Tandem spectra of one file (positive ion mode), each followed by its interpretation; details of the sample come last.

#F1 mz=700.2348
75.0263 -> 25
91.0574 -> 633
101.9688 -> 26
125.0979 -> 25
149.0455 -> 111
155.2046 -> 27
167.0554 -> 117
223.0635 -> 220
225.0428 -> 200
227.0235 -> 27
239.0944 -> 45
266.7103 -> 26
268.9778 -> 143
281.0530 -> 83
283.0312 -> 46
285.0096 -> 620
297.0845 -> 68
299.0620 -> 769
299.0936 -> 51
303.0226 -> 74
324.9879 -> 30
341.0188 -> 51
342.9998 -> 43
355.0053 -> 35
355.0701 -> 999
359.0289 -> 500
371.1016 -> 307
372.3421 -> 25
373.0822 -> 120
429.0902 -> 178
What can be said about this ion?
Reads as siloxane background ion. Eluted at 6.1 min.

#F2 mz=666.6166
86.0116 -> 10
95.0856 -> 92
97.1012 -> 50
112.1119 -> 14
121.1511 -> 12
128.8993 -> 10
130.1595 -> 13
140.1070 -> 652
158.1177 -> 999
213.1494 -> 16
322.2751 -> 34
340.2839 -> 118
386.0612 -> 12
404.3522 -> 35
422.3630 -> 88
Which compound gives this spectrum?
Candidate ion formulas, none certain: C45H80NO2+, score 0.53. Under C45H80NO2+: peaks explained: 158.1177 C8H16NO2+, 97.1012 C7H13+, 95.0856 C7H11+. Eluted at 6.1 min.

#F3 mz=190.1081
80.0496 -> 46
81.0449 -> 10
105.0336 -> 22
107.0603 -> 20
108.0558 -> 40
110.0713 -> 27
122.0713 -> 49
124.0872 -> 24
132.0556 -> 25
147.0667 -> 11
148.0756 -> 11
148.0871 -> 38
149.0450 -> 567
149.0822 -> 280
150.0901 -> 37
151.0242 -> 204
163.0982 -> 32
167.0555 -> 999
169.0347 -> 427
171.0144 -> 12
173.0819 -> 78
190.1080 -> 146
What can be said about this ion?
Reads as siloxane background ion. Eluted at 6.2 min.

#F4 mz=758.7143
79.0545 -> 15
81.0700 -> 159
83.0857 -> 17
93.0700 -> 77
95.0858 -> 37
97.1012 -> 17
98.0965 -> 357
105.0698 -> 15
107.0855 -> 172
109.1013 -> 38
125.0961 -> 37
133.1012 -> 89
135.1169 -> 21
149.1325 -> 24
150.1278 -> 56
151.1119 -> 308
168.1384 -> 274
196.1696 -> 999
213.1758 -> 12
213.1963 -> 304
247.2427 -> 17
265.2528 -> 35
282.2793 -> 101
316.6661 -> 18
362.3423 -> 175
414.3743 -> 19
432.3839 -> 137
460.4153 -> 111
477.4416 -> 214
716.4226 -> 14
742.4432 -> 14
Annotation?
Small ions: 150.1278 C10H16N+, 133.1012 C10H13+, 107.0855 C8H11+, 98.0965 C6H12N+, 93.0700 C7H9+, 81.0700 C6H9+. Candidate ion formulas, none certain: C48H92N3O3+, score 0.26. Eluted at 6.4 min.

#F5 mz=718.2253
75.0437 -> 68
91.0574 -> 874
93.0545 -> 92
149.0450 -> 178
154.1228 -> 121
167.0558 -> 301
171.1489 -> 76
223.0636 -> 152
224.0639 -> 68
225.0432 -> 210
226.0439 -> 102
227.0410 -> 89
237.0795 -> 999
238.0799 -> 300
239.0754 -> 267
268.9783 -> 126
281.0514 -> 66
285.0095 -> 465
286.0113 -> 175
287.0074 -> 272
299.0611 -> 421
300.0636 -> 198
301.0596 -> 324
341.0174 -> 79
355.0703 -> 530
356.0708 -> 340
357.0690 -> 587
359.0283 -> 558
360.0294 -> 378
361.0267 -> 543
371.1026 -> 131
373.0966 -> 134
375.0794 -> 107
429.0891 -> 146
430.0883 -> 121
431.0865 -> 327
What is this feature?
Small ions: 154.1228 C9H16NO+, 93.0545 C3H9O3+, 75.0437 C3H7O2+. Eluted at 6.6 min.

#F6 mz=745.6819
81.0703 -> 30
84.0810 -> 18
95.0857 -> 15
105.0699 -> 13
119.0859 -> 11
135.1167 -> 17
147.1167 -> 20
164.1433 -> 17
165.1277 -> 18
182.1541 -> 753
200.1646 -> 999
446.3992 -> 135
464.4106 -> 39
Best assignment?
Candidate ion formulas, none certain: C47H89N2O4+, score 0.57. Under C47H89N2O4+: fragment formulas: 446.3992 C29H52NO2+, 200.1646 C11H22NO2+, 182.1541 C11H20NO+. Eluted at 6.7 min.

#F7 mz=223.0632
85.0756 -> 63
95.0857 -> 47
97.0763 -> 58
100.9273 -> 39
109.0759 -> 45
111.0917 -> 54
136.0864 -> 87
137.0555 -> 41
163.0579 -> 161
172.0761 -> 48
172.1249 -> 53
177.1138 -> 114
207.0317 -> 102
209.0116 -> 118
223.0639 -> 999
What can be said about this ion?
Small ions: 136.0864 C7H10N3+, 111.0917 C6H11N2+, 109.0759 C6H9N2+, 97.0763 C5H9N2+, 95.0857 C7H11+, 85.0756 C4H9N2+. Eluted at 6.9 min.

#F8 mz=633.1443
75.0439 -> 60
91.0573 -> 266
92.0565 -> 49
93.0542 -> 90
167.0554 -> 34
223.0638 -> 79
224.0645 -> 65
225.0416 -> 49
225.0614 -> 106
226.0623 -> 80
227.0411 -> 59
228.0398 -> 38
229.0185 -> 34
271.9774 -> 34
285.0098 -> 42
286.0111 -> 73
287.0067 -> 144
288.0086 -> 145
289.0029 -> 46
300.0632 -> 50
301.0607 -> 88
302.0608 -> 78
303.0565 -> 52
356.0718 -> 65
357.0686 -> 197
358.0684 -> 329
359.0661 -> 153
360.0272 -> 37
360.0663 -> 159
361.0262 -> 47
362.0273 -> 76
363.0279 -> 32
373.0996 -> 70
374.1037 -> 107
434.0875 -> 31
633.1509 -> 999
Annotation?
Small ions: 93.0542 C3H9O3+, 75.0439 C3H7O2+. Eluted at 6.9 min.

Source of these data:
Acquired on: Q Exactive
Study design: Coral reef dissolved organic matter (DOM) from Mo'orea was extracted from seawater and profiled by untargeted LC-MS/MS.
Run type: blank
Method: Q Exactive LC-MS/MS, PPL extract
Dataset: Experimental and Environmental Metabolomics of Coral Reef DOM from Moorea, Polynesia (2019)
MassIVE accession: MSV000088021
